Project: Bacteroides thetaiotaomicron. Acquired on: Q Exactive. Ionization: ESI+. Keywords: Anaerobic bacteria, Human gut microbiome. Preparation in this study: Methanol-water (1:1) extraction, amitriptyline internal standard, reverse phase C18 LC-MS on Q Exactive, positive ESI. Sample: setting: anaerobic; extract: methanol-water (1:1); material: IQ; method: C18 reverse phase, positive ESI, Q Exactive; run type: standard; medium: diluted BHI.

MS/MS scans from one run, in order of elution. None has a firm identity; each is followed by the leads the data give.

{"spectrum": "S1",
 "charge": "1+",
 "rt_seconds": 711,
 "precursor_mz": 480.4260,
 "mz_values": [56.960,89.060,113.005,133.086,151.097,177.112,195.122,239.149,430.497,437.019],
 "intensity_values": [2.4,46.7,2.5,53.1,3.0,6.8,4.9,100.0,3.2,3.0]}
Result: Tentatively 2-[2-[2-[2-(2-hexadecoxyethoxy)ethoxy]ethoxy]ethoxy]ethanol, CCCCCCCCCCCCCCCCOCCOCCOCCOCCOCCO or a related isomer (C26H54O6, [M+NH4]+). Class: Organooxygen compounds.
Peaks:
- m/z 239.149 C10H23O6+
- m/z 195.122 C8H19O5+
Chance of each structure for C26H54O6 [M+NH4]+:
- 2-[2-[2-[2-(2-hexadecoxyethoxy)ethoxy]ethoxy]ethoxy]ethanol, CCCCCCCCCCCCCCCCOCCOCCOCCOCCOCCO (0.55)
- CCCCCCCCCCCCCCC(C)OCCOCCOCCOCCOCCO (in silico) (0.04)
- none of these (0.41)

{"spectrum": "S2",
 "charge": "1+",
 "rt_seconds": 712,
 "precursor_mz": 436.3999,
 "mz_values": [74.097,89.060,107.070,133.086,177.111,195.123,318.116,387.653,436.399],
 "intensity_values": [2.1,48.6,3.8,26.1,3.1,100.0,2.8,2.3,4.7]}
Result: Tentatively 2-[2-[2-(2-hexadecoxyethoxy)ethoxy]ethoxy]ethanol, CCCCCCCCCCCCCCCCOCCOCCOCCOCCO or a related isomer (C24H50O5, [M+NH4]+). Class: Organooxygen compounds.
Peaks:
- m/z 436.399 precursor
- m/z 195.123 C8H19O5+
Chance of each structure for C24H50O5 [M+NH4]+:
- 2-[2-[2-(2-hexadecoxyethoxy)ethoxy]ethoxy]ethanol, CCCCCCCCCCCCCCCCOCCOCCOCCOCCO (0.52)
- none of these (0.48)

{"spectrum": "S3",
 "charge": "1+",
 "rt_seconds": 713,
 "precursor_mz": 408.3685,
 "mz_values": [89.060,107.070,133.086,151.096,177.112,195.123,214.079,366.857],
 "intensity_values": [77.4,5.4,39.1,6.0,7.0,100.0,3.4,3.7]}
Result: Tentatively 2-[2-[2-(2-tetradecoxyethoxy)ethoxy]ethoxy]ethanol, CCCCCCCCCCCCCCOCCOCCOCCOCCO or a related isomer (C22H46O5, [M+NH4]+). Class: Organooxygen compounds.
Peaks:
- m/z 195.123 C8H19O5+
- m/z 151.096 C6H15O4+
- m/z 107.070 C4H11O3+
Chance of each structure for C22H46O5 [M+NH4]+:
- 2-[2-[2-(2-tetradecoxyethoxy)ethoxy]ethoxy]ethanol, CCCCCCCCCCCCCCOCCOCCOCCOCCO (0.64)
- none of these (0.36)

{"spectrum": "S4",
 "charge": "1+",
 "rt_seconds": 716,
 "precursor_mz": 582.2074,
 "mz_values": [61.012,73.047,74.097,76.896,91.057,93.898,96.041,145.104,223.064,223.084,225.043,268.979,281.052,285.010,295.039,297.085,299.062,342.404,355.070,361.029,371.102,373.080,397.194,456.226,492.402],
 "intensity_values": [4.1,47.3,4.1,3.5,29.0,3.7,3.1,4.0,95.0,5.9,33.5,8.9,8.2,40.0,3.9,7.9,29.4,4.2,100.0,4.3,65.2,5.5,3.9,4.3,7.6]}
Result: Likely siloxane background ion.

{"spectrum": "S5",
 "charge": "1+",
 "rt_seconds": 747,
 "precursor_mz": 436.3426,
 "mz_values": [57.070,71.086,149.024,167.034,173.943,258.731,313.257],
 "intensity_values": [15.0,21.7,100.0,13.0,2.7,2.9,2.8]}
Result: C26H46NO4+; most likely C26H42O4 as [M+NH4]+. No structure assigned. Class: Benzene and substituted derivatives.
Peaks:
- m/z 167.034 C8H7O4+
- m/z 149.024 C8H5O3+
- m/z 71.086 C5H11+
- m/z 57.070 C4H9+
Chance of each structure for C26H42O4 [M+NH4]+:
- Dinonyl phthalate, CCCCCCCCCOC(=O)c1ccccc1C(=O)OCCCCCCCCC (0.11)
- Octyl decyl phthalate, CCCCCCCCCCOC(=O)c1ccccc1C(=O)OCCCCCCCC (0.05)
- 1-O-heptyl 2-O-undecyl benzene-1,2-dicarboxylate, CCCCCCCCCCCOC(=O)c1ccccc1C(=O)OCCCCCCC (0.04)
- bis(2-ethylheptyl) benzene-1,2-dicarboxylate, CCCCCC(CC)COC(=O)c1ccccc1C(=O)OCC(CC)CCCCC (0.03)
- none of these (0.77)

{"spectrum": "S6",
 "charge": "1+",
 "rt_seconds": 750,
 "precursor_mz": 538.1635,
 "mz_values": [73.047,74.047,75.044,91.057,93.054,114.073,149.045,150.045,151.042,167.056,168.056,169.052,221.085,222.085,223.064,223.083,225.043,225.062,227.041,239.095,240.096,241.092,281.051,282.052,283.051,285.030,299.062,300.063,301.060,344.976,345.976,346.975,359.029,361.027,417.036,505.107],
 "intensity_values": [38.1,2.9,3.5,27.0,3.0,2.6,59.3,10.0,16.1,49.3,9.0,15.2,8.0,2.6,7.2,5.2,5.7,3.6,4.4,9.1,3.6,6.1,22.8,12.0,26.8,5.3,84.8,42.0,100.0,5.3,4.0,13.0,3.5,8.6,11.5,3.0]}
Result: Formula: undetermined. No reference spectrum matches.

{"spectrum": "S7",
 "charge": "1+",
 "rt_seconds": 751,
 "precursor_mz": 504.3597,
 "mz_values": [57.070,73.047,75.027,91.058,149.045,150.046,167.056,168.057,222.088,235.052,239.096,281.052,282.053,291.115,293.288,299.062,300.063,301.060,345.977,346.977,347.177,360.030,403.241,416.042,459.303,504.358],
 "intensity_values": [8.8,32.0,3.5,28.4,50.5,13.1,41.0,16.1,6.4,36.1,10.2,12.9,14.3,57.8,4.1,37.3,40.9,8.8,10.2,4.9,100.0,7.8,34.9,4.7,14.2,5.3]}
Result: Precursor loses C2H7N to 459.303. Formula: undetermined. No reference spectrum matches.

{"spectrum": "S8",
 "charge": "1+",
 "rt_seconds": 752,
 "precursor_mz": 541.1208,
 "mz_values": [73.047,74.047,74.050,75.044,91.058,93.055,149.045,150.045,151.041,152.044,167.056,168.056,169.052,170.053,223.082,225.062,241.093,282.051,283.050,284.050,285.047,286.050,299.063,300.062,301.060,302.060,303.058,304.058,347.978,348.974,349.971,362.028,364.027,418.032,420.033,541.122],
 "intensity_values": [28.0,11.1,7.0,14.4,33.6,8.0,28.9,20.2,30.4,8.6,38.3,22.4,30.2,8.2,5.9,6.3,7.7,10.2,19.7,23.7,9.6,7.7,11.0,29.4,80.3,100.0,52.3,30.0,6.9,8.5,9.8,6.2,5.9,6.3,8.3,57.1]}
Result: Formula candidates: C25H25N4O6S2+ 0.09. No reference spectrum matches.
